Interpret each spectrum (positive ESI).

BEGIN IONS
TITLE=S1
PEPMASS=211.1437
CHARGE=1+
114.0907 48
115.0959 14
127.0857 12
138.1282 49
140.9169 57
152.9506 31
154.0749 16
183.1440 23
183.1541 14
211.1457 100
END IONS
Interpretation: No annotation. RT = 160 s

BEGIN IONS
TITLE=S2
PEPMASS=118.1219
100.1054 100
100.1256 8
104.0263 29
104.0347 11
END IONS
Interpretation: Tentative composition C6H16NO+. Some main peaks are unassigned, so the spectrum may be mixed. RT = 25 s

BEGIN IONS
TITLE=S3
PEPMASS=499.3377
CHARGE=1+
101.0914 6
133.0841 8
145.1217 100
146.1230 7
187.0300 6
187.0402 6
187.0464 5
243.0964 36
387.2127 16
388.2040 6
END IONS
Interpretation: Formula candidates: C26H47N2O7+, score 0.12. RT = 653 s

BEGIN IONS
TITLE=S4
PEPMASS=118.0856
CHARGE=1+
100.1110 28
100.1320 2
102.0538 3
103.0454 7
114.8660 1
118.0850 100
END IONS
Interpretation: Tentative composition C5H12NO2+. RT = 564 s

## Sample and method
Study organism: Environmental
Instrument: Agilent 6545 LC/Q-TOF
Study design: Ex vivo communities derived from human microbiome samples were incubated with a range of drugs to study microbial drug metabolism. Runs cover drug incubations in several donor communities and in GAM medium with each drug.
Sample: treatment: tolcapone; material: ex vivo human gut microbiome community
Data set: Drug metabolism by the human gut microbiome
Tags: Human microbiome, drug metabolism
Accession: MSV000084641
